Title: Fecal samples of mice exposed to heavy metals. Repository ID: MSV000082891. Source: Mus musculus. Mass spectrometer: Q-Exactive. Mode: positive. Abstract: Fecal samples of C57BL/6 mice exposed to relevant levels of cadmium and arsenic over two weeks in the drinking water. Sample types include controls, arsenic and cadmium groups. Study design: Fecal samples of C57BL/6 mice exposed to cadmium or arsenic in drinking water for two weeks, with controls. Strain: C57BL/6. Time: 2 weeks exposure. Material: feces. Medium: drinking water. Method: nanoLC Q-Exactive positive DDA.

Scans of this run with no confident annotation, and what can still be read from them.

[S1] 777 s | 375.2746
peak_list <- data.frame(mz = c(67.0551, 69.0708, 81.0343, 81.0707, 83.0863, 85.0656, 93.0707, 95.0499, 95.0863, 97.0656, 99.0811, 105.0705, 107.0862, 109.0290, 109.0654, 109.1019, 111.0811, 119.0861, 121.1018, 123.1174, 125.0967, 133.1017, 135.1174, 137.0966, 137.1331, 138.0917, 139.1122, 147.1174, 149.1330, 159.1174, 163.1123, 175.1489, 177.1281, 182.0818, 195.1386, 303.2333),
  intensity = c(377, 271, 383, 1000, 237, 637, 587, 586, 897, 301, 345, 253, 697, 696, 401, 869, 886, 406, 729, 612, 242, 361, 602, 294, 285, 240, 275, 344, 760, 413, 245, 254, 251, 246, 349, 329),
  assignment = c("C5H7+", "C5H9+", "C5H5O+", "C6H9+", "C6H11+", "C5H9O+", "C7H9+", "C6H7O+", "C7H11+", "C6H9O+", "C6H11O+", "C8H9+", "C8H11+", "C6H5O2+", "C7H9O+", "C8H13+", "C7H11O+", "C9H11+", "C9H13+", "C9H15+", "C8H13O+", "C10H13+", "C10H15+", "C9H13O+", "C10H17+", NA, "C9H15O+", "C11H15+", "C11H17+", "C12H15+", "C11H15O+", "C13H19+", "C12H17O+ (loss of C8H22O5)", NA, "C12H19O2+ (loss of C8H20O4)", "C20H31O2+ (loss of H8O4)"))
Assignment: Likely formula C20H38O6 ([M+H]+, ion C20H39O6+). Confidence 0.83.

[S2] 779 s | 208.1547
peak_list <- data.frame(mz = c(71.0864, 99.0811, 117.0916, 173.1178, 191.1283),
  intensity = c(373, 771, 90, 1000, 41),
  assignment = c("C5H11+ (loss of C4H11NO4)", "C6H11O+ (loss of C3H11NO3)", "C6H13O2+ (loss of C3H9NO2)", "C9H17O3+ (loss of H2O + NH3)", "C9H19O4+ (loss of NH3)"))
Assignment: Tentatively [(2R)-2,3-dihydroxypropyl] hexanoate, CCCCCC(=O)OCC(O)CO (C9H18O4, [M+NH4]+). Likely class: Glycerolipids. Confidence 0.53.
Structure candidates for C9H18O4 [M+NH4]+, most likely first: [(2R)-2,3-dihydroxypropyl] hexanoate, CCCCCC(=O)OCC(O)CO (0.53); something else (0.47)

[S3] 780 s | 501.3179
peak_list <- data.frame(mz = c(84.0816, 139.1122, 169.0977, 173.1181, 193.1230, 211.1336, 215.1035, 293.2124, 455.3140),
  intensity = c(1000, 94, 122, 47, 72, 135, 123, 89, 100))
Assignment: Ranked ion formulas (unconfirmed): C25H45N2O8+, score 0.88. Top candidate: [M+H]+ of C25H44N2O8. Under C25H45N2O8+: assigned ions: 455.3140 C24H43N2O6+, 293.2124 C18H29O3+, 215.1035 C9H15N2O4+, 211.1336 C12H19O3+, 193.1230 C12H17O2+, 173.1181 C9H17O3+, 169.0977 C8H13N2O2+, 139.1122 C9H15O+, 84.0816 C5H10N+. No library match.

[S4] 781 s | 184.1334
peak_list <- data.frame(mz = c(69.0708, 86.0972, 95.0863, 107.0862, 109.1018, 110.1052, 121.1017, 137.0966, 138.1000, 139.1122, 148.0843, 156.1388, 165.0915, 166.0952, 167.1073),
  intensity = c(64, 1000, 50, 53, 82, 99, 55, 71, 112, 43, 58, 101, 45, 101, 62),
  assignment = c("C5H9+ (loss of C5H9NO2)", "C5H12N+ (loss of C5H6O2)", "C7H11+ (loss of C3H7NO2)", "C8H11+ (loss of C2H7NO2)", "C8H13+ (loss of C2H5NO2)", NA, "C9H13+ (loss of CH5NO2)", "C9H13O+ (loss of CH5NO)", NA, "C9H15O+ (loss of CH3NO)", NA, "C9H18NO+ (loss of CO)", NA, NA, "C10H15O2+ (loss of NH3)"))
Assignment: Likely formula C10H17NO2 ([M+H]+, ion C10H18NO2+). Confidence 0.80.

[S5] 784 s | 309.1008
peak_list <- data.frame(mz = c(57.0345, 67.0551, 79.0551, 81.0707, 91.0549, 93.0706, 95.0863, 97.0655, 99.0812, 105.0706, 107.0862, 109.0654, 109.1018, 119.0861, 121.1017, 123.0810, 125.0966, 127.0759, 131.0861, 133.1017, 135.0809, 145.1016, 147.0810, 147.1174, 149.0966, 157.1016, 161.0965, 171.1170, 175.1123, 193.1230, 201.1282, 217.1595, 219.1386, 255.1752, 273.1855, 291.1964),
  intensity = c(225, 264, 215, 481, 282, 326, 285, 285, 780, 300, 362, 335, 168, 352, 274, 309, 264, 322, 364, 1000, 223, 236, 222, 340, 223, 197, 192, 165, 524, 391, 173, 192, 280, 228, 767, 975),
  assignment = c("C3H5O+", "C5H7+", "C6H7+", "C6H9+", "C7H7+", "C7H9+", "C7H11+", "C6H9O+", "C6H11O+", "C8H9+", "C8H11+", "C7H9O+", "C8H13+ (loss of C4H8O7S)", "C9H11+ (loss of C3H10O7S)", "C9H13+ (loss of C3H8O7S)", "C8H11O+ (loss of C4H10O6S)", "C8H13O+ (loss of C4H8O6S)", "C7H11O2+ (loss of C5H10O5S)", "C10H11+ (loss of C2H10O7S)", "C10H13+ (loss of C2H8O7S)", "C9H11O+ (loss of C3H10O6S)", "C11H13+ (loss of CH8O7S)", "C10H11O+ (loss of C2H10O6S)", "C11H15+ (loss of CH6O7S)", "C10H13O+ (loss of C2H8O6S)", "C12H13+ (loss of H8O7S)", "C11H13O+ (loss of CH8O6S)", NA, NA, NA, NA, NA, NA, NA, NA, NA))
Assignment: Ion formula probably C12H21O7S+. Another ion of the same compound would help confirm this. Confidence 0.79.

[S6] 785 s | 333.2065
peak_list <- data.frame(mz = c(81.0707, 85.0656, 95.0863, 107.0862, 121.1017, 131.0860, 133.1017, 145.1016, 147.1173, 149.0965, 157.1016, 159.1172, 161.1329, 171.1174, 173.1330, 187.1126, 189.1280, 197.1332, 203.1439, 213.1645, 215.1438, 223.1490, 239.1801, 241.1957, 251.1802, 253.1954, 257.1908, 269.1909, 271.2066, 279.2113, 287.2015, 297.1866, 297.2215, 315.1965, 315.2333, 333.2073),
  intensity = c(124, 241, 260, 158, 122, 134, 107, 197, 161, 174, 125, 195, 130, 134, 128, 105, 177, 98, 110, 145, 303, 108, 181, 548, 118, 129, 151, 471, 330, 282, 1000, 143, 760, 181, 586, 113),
  assignment = c("C6H9+", "C5H9O+", "C7H11+", "C8H11+", "C9H13+", "C10H11+", "C10H13+", "C11H13+ (loss of C9H16O4)", "C11H15+ (loss of C9H14O4)", "C10H13O+ (loss of C10H16O3)", "C12H13+ (loss of C8H16O4)", "C12H15+ (loss of C8H14O4)", "C12H17+ (loss of C8H12O4)", "C13H15+ (loss of C7H14O4)", "C13H17+ (loss of C7H12O4)", "C13H15O+ (loss of C7H14O3)", "C13H17O+ (loss of C7H12O3)", "C15H17+ (loss of C5H12O4)", "C14H19O+ (loss of C6H10O3)", "C16H21+ (loss of C4H8O4)", "C15H19O+ (loss of C5H10O3)", "C17H19+ (loss of C3H10O4)", "C18H23+ (loss of C2H6O4)", "C18H25+ (loss of C2H4O4)", "C19H23+ (loss of CH6O4)", "C19H25+ (loss of CH4O4)", "C18H25O+ (loss of C2H4O3)", "C19H25O+ (loss of CH2O2 + H2O)", "C19H27O+ (loss of CH2O3)", NA, "C19H27O2+ (loss of CH2O2)", "C20H25O2+ (loss of 2 H2O)", NA, "C20H27O3+ (loss of H2O)", NA, "C20H29O4+ precursor"))
Assignment: Likely formula C20H28O4 ([M+H]+, ion C20H29O4+). Confidence 0.74.
Structure candidates for C20H28O4 [M+H]+, most likely first: Gibberellin A12, C=C1CC23CC1CCC2C1(C)CCCC(C)(C(=O)O)C1C3C(=O)O (0.12); something else (0.88)

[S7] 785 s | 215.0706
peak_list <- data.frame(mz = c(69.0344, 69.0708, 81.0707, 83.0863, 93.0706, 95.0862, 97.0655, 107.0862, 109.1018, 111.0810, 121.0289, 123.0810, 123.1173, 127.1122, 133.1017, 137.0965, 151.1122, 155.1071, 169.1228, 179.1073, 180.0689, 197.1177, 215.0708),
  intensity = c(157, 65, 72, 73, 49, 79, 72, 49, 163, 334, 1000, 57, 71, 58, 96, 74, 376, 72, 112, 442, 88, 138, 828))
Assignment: Likely formula C13H10O3 ([M+H]+, ion C13H11O3+).

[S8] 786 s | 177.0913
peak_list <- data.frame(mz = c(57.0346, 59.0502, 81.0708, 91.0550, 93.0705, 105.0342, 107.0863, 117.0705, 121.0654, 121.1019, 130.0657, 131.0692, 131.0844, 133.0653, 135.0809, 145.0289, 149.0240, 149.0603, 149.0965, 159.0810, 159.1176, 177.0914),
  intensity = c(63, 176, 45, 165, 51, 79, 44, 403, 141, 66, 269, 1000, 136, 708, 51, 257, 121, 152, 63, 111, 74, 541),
  assignment = c("C3H5O+ (loss of C8H8O)", "C3H7O+ (loss of C8H6O)", "C6H9+ (loss of C5H4O2)", "C7H7+ (loss of C4H6O2)", "C7H9+ (loss of C4H4O2)", "C7H5O+ (loss of C4H8O)", "C8H11+ (loss of C3H2O2)", "C9H9+ (loss of C2H4O2)", "C8H9O+ (loss of C3H4O)", "C9H13+ (loss of C2O2)", NA, NA, NA, "C9H9O+ (loss of C2H4O)", "C9H11O+ (loss of C2H2O)", NA, NA, "C9H9O2+ (loss of C2H4)", "C10H13O+ (loss of CO)", "C11H11O+ (loss of H2O)", NA, "C11H13O2+ precursor"))
Assignment: The ion is C11H13O2+. Confidence 0.99.

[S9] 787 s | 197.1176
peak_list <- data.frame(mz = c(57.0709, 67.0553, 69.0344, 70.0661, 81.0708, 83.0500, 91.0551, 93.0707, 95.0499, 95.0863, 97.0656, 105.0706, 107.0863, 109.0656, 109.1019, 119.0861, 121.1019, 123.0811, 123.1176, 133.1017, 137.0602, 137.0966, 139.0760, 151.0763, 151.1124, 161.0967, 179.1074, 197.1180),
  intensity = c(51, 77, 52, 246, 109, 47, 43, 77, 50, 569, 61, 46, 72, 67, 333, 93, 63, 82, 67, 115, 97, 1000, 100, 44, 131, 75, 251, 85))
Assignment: Precursor loses H2O to 179.1074, CH2O2 to 151.1124, C2H4O2 to 137.0966, CH2O2 + H2O to 133.1017. Fragments with one fitting formula: 133.1017 C10H13+, 123.1176 C9H15+, 123.0811 C8H11O+, 121.1019 C9H13+, 119.0861 C9H11+, 109.1019 C8H13+, 109.0656 C7H9O+, 107.0863 C8H11+, 97.0656 C6H9O+, 95.0863 C7H11+, 95.0499 C6H7O+, 93.0707 C7H9+, 81.0708 C6H9+, 69.0344 C4H5O+, 67.0553 C5H7+, 57.0709 C4H9+. No confident formula. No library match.

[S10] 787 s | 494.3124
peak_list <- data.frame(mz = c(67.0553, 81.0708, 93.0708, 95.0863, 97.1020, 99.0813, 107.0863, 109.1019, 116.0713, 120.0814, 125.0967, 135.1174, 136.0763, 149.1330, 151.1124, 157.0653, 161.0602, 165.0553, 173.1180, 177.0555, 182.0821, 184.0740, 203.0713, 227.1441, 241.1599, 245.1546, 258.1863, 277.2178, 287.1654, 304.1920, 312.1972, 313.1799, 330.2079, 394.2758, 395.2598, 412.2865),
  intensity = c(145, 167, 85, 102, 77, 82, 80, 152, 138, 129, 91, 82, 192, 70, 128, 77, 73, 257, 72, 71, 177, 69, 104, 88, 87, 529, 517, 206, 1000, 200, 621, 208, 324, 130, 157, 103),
  assignment = c("C5H7+", "C6H9+", "C7H9+", "C7H11+", "C7H13+", "C6H11O+", "C8H11+", "C8H13+", "C5H10NO2+", "C8H10N+", "C8H13O+", "C10H15+", "C8H10NO+", "C11H17+", "C10H15O+", "C11H9O+", "C10H9O2+", "C9H9O3+", "C9H17O3+", "C10H9O3+", "C9H12NO3+", NA, "C12H11O3+", "C16H19O+", "C17H21O+", "C16H21O2+", "C17H24NO+", "C18H29O2+", "C18H23O3+", "C18H26NO3+ (loss of C9H18O4)", NA, NA, "C20H28NO3+ (loss of C7H16O4)", "C26H36NO2+ (loss of CH8O5)", "C26H35O3+ (loss of CH9NO4)", "C26H38NO3+ (loss of CH6O4)"))
Assignment: Likely formula C27H43NO7 ([M+H]+, ion C27H44NO7+). Confidence 0.87.

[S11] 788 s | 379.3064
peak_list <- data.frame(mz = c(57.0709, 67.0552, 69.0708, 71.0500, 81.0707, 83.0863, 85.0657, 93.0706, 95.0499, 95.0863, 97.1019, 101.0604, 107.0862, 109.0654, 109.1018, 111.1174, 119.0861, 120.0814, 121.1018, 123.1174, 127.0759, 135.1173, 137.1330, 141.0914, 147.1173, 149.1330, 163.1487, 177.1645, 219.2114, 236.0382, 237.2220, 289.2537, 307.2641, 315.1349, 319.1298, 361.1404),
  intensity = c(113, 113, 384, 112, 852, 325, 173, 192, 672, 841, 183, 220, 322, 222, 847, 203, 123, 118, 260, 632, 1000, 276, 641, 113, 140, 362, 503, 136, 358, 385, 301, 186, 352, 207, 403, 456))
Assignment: Ranked ion formulas (unconfirmed): C20H43O6+, score 0.52. Top candidate: [M+H]+ of C20H42O6. Under C20H43O6+: main product ions: 307.2641 C20H35O2+, 289.2537 C20H33O+, 177.1645 C13H21+, 163.1487 C12H19+, 149.1330 C11H17+, 147.1173 C11H15+, 141.0914 C8H13O2+, 137.1330 C10H17+, 135.1173 C10H15+, 127.0759 C7H11O2+, 123.1174 C9H15+, 121.1018 C9H13+, 119.0861 C9H11+, 111.1174 C8H15+, 109.1018 C8H13+, 109.0654 C7H9O+, 107.0862 C8H11+, 101.0604 C5H9O2+, 97.1019 C7H13+, 95.0863 C7H11+, 95.0499 C6H7O+, 93.0706 C7H9+, 85.0657 C5H9O+, 83.0863 C6H11+, 81.0707 C6H9+, 71.0500 C4H7O+, 69.0708 C5H9+, 67.0552 C5H7+, 57.0709 C4H9+. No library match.

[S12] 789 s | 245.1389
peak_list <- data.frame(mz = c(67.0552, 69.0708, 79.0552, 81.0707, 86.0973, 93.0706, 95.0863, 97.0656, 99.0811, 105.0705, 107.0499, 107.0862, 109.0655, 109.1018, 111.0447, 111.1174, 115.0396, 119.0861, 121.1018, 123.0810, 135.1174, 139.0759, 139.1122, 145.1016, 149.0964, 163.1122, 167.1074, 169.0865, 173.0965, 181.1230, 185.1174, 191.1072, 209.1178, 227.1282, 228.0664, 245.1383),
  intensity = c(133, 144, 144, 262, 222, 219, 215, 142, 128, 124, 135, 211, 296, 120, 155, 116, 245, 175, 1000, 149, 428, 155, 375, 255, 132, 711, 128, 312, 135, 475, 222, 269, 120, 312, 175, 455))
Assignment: Precursor loses H2O to 227.1282, 3 H2O to 191.1072, C2H4O2 to 185.1174, CH2O2 + H2O to 181.1230. Fragments with one fitting formula: 135.1174 C10H15+, 121.1018 C9H13+, 115.0396 C5H7O3+, 111.1174 C8H15+, 111.0447 C6H7O2+, 109.1018 C8H13+, 109.0655 C7H9O+, 107.0862 C8H11+, 99.0811 C6H11O+, 97.0656 C6H9O+, 95.0863 C7H11+, 93.0706 C7H9+, 86.0973 C5H12N+, 81.0707 C6H9+, 79.0552 C6H7+, 69.0708 C5H9+, 67.0552 C5H7+. Often a marker: 86.0973 (leucine or isoleucine immonium); isomers are possible. No confident formula. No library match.

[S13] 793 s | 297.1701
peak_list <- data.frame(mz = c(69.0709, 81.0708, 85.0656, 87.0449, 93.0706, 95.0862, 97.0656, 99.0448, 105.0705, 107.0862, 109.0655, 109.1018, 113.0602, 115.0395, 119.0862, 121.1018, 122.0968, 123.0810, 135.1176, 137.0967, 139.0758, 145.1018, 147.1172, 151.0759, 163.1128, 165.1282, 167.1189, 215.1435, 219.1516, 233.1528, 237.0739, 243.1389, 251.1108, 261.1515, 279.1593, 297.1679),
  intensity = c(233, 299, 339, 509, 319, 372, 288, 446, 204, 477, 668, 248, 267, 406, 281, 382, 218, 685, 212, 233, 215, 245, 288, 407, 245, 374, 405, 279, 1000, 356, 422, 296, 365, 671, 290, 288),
  assignment = c("C5H9+", "C6H9+", "C5H9O+", "C4H7O2+", "C7H9+", "C7H11+", "C6H9O+", "C5H7O2+ (loss of C11H18O3)", "C8H9+ (loss of C8H16O5)", "C8H11+ (loss of C8H14O5)", "C7H9O+ (loss of C9H16O4)", "C8H13+ (loss of C8H12O5)", "C6H9O2+ (loss of C10H16O3)", "C5H7O3+ (loss of C11H18O2)", "C9H11+ (loss of C7H14O5)", "C9H13+ (loss of C7H12O5)", NA, "C8H11O+ (loss of C8H14O4)", "C10H15+ (loss of C6H10O5)", "C9H13O+ (loss of C7H12O4)", "C8H11O2+ (loss of C8H14O3)", "C11H13+ (loss of C5H12O5)", "C11H15+ (loss of C5H10O5)", "C9H11O2+ (loss of C7H14O3)", "C11H15O+ (loss of C5H10O4)", "C11H17O+ (loss of C5H8O4)", NA, "C15H19O+ (loss of CH6O4)", NA, NA, NA, "C16H19O2+ (loss of 3 H2O)", NA, NA, "C16H23O4+ (loss of H2O)", "C16H25O5+ precursor"))
Assignment: The ion is C16H25O5+. Confidence 0.99.

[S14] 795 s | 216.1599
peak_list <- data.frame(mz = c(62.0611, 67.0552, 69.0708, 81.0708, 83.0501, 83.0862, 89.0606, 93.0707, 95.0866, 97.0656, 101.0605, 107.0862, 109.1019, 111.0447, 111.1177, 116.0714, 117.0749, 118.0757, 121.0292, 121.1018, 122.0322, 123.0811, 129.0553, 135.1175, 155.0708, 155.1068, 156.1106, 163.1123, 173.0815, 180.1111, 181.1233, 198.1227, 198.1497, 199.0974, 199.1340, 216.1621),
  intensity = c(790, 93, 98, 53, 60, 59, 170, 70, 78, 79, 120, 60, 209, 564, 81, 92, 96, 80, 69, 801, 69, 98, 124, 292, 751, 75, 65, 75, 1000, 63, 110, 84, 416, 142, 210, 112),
  assignment = c("C2H8NO+ (loss of C9H14O2)", "C5H7+ (loss of C6H15NO3)", "C5H9+ (loss of C6H13NO3)", "C6H9+ (loss of C5H13NO3)", "C5H7O+ (loss of C6H15NO2)", "C6H11+ (loss of C5H11NO3)", NA, "C7H9+ (loss of C4H13NO3)", "C7H11+ (loss of C4H11NO3)", "C6H9O+ (loss of C5H13NO2)", "C5H9O2+ (loss of C6H13NO)", "C8H11+ (loss of C3H11NO3)", "C8H13+ (loss of C3H9NO3)", "C6H7O2+ (loss of C5H15NO)", "C8H15+ (loss of C3H7NO3)", "C5H10NO2+ (loss of C6H12O)", NA, NA, NA, "C9H13+ (loss of C2H9NO3)", NA, "C8H11O+ (loss of C3H11NO2)", "C6H9O3+ (loss of C5H13N)", "C10H15+ (loss of CH7NO3)", NA, "C9H15O2+ (loss of C2H7NO)", NA, "C11H15O+ (loss of 2 H2O + NH3)", NA, NA, "C11H17O2+ (loss of H2O + NH3)", NA, "C11H20NO2+ (loss of H2O)", NA, "C11H19O3+ (loss of NH3)", "C11H22NO3+ precursor"))
Assignment: The ion is C11H22NO3+. Confidence 0.97.

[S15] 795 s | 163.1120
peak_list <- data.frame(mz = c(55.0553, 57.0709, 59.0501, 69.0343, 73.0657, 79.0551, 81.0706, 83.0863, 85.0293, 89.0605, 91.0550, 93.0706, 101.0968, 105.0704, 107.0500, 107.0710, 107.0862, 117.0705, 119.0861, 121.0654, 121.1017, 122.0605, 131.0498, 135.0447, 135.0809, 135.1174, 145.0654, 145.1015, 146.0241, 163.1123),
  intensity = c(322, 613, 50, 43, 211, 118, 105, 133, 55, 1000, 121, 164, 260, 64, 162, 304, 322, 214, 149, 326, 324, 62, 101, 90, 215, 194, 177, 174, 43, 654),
  assignment = c("C4H7+ (loss of C7H8O)", "C4H9+ (loss of C7H6O)", "C3H7O+ (loss of C8H8)", "C4H5O+ (loss of C7H10)", "C4H9O+ (loss of C7H6)", "C6H7+ (loss of C5H8O)", "C6H9+ (loss of C5H6O)", "C6H11+ (loss of C5H4O)", NA, NA, "C7H7+ (loss of C4H8O)", "C7H9+ (loss of C4H6O)", NA, "C8H9+ (loss of C3H6O)", "C7H7O+ (loss of C4H8)", NA, "C8H11+ (loss of C3H4O)", "C9H9+ (loss of C2H6O)", "C9H11+ (loss of C2H4O)", "C8H9O+ (loss of C3H6)", "C9H13+ (loss of C2H2O)", NA, NA, NA, "C9H11O+ (loss of C2H4)", "C10H15+ (loss of CO)", NA, "C11H13+ (loss of H2O)", NA, "C11H15O+ precursor"))
Assignment: The ion is C11H15O+. Confidence 0.97.

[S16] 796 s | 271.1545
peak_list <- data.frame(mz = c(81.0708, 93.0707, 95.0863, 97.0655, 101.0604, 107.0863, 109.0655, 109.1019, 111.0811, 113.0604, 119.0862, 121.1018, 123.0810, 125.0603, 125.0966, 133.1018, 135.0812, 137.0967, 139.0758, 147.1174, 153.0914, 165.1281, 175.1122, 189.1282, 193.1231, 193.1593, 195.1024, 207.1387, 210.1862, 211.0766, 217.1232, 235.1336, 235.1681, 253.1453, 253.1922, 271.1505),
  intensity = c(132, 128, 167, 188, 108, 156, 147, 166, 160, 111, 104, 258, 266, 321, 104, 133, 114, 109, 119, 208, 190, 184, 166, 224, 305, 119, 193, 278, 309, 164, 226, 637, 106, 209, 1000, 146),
  assignment = c("C6H9+ (loss of C8H14O5)", "C7H9+ (loss of C7H14O5)", "C7H11+ (loss of C7H12O5)", "C6H9O+ (loss of C8H14O4)", "C5H9O2+ (loss of C9H14O3)", "C8H11+ (loss of C6H12O5)", "C7H9O+ (loss of C7H14O4)", "C8H13+ (loss of C6H10O5)", "C7H11O+ (loss of C7H12O4)", "C6H9O2+ (loss of C8H14O3)", "C9H11+ (loss of C5H12O5)", "C9H13+ (loss of C5H10O5)", "C8H11O+ (loss of C6H12O4)", "C7H9O2+ (loss of C7H14O3)", "C8H13O+ (loss of C6H10O4)", "C10H13+ (loss of C4H10O5)", "C9H11O+ (loss of C5H12O4)", "C9H13O+ (loss of C5H10O4)", "C8H11O2+ (loss of C6H12O3)", "C11H15+ (loss of C3H8O5)", "C9H13O2+ (loss of C5H10O3)", "C11H17O+ (loss of C3H6O4)", "C12H15O+ (loss of C2H8O4)", "C13H17O+ (loss of CH6O4)", "C12H17O2+ (loss of C2H6O3)", "C13H21O+ (loss of CH2O4)", "C11H15O3+ (loss of C3H8O2)", "C13H19O2+ (loss of CH2O2 + H2O)", NA, NA, "C14H17O2+ (loss of 3 H2O)", "C14H19O3+ (loss of 2 H2O)", NA, "C14H21O4+ (loss of H2O)", NA, NA))
Assignment: Likely formula C14H22O5 ([M+H]+, ion C14H23O5+). Confidence 0.74.
